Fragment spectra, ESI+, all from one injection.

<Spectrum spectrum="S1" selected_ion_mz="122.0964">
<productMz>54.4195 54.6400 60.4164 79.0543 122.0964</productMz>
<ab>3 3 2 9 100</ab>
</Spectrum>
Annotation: Ion formula C8H12N+; adduct and structure open. A better scan would help confirm this. tR 4.6 min. CE 57.
Annotated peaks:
m/z 79.0543 C6H7+ loss of C2H5N
m/z 122.0964 C8H12N+ precursor

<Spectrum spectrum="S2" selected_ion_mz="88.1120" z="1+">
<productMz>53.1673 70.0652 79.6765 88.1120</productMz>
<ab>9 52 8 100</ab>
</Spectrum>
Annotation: Ion formula C5H14N+; adduct and structure open. A better scan would help confirm this. tR 4.4 min. CE 57.

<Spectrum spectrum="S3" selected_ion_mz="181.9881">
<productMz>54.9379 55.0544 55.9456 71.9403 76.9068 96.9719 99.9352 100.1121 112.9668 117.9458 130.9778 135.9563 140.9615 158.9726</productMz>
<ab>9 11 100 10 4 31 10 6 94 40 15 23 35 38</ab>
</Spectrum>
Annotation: Likely inorganic or metal-containing ion. tR 4.6 min. CE 57.

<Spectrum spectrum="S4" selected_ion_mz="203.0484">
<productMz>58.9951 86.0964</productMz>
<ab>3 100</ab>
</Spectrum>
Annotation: Ion formula C7H11N2O3S+; adduct and structure open. A better scan would help confirm this. Some main peaks are unassigned, so the spectrum may be mixed. The spectrum may be mixed. tR 4.5 min. CE 57.

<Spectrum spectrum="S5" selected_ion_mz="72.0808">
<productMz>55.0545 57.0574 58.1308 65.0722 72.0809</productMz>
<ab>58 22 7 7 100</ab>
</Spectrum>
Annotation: Likely formula C4H9N ([M+H]+, ion C4H10N+). tR 4.3 min. CE 57.
Annotated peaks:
m/z 55.0545 C4H7+ loss of NH3
m/z 72.0809 C4H10N+ precursor

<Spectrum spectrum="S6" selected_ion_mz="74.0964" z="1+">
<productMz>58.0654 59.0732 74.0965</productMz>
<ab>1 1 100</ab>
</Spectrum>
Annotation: Ion formula C4H12N+; adduct and structure open. Class: Organonitrogen compounds. May be an in-source fragment. tR 4.3 min. CE 57.
Annotated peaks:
m/z 58.0654 C3H8N+ loss of CH4
m/z 74.0965 C4H12N+ precursor

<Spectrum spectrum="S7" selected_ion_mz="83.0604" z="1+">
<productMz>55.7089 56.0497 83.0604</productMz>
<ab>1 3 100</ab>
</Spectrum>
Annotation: Likely formula C4H6N2 ([M+H]+, ion C4H7N2+). Class: Azoles. A better scan would help confirm this. tR 4.3 min. CE 57.
Annotated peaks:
m/z 56.0497 C3H6N+ loss of HCN
m/z 83.0604 C4H7N2+ precursor
Chance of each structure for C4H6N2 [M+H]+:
Fomepizole, Cc1cn[nH]c1 47%
4-methylimidazole, Cc1cnc[nH]1 5%
N-methylpyrazole, Cn1cccn1 3%
something else 45%

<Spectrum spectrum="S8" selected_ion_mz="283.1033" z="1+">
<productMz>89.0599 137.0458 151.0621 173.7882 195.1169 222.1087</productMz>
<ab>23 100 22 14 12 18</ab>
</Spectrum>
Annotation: Likely formula C11H14N4O5 ([M+H]+, ion C11H15N4O5+). tR 4.3 min. CE 57.
Annotated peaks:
m/z 89.0599 C4H9O2+ loss of C7H6N4O3
m/z 137.0458 C5H5N4O+ loss of C6H10O4
m/z 151.0621 C6H7N4O+ loss of C5H8O4

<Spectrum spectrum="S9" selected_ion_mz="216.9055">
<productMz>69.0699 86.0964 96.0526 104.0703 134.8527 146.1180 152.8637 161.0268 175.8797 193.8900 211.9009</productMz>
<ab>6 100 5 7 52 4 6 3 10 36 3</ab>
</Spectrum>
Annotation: No formula scored well. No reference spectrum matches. The spectrum may be mixed. tR 4.3 min. CE 57.

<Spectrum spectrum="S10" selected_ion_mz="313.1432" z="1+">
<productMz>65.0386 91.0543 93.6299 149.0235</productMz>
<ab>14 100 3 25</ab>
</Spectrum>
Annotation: Likely Benzyl butyl phthalate, CCCCOC(=O)c1ccccc1C(=O)OCc1ccccc1 or a close isomer (C19H20O4, [M+H]+). Class: Benzene and substituted derivatives. tR 4.3 min. CE 57.
Annotated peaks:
m/z 65.0386 C5H5+
m/z 91.0543 C7H7+
m/z 149.0235 C8H5O3+ loss of C11H16O
Chance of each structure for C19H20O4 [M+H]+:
Benzyl butyl phthalate, CCCCOC(=O)c1ccccc1C(=O)OCc1ccccc1 85%
something else 15%

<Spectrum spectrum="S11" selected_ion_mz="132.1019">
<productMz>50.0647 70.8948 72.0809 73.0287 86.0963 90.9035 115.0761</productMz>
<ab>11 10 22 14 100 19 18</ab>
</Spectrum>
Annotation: Likely formula C6H13NO2 ([M+H]+, ion C6H14NO2+). Class: Carboxylic acids and derivatives. tR 4.5 min. CE 57.
Annotated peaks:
m/z 72.0809 C4H10N+ loss of C2H4O2
m/z 73.0287 C3H5O2+ loss of C3H9N
m/z 86.0963 C5H12N+ loss of CH2O2
m/z 115.0761 C6H11O2+ loss of NH3
Chance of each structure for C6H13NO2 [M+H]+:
Leucine, CC(C)CC(N)C(=O)O 46%
something else 54%

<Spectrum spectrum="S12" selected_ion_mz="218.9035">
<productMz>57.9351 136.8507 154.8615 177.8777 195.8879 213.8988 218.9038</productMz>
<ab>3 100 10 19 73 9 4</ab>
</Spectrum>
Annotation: Likely inorganic or metal-containing ion. tR 4.4 min. CE 57.

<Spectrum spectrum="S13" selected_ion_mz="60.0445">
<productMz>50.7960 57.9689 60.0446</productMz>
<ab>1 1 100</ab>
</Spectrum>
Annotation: Ion formula C2H6NO+; adduct and structure open. May be an in-source fragment. tR 4.3 min. CE 57.

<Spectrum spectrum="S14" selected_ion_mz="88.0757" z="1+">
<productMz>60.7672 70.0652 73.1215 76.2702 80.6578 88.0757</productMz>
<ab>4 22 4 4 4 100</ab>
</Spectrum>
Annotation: Likely formula C4H9NO ([M+H]+, ion C4H10NO+). A better scan would help confirm this. The spectrum may be mixed. tR 4.3 min. CE 57.
Annotated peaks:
m/z 70.0652 C4H8N+ loss of H2O
m/z 88.0757 C4H10NO+ precursor
Chance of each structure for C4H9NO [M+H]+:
Isobutyramide, CC(C)C(N)=O 14%
2-(1-Aziridinyl)ethanol, OCCN1CC1 4%
pyrrolidin-3-ol, OC1CCNC1 3%
something else 79%

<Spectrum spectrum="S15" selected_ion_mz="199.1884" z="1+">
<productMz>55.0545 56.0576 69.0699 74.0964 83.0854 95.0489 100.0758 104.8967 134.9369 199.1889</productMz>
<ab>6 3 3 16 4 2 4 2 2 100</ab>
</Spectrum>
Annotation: [M+H]+ of C12H23NO; best candidate, uncertain: Azacyclotridecan-2-one, O=C1CCCCCCCCCCCN1. What was isolated is the M+1 isotope of that ion. tR 4.5 min. CE 57.

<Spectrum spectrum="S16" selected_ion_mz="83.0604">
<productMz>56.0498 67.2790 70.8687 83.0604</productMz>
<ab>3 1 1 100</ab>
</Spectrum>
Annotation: Likely formula C4H6N2 ([M+H]+, ion C4H7N2+). A better scan would help confirm this. tR 4.5 min. CE 57.
Annotated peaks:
m/z 56.0498 C3H6N+ loss of HCN
m/z 83.0604 C4H7N2+ precursor
Chance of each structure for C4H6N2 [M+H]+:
Fomepizole, Cc1cn[nH]c1 19%
1-Methylimidazole, Cn1ccnc1 5%
something else 76%

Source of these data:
Sample origin: Homo sapiens
Instrument: Thermo Q Exactive HF hybrid Orbitrap
Material: A549 cells
Time: 4 days
Treatment: mock infection (DMEM only)
Strain: A549
Sample: genotype: Human
Dataset: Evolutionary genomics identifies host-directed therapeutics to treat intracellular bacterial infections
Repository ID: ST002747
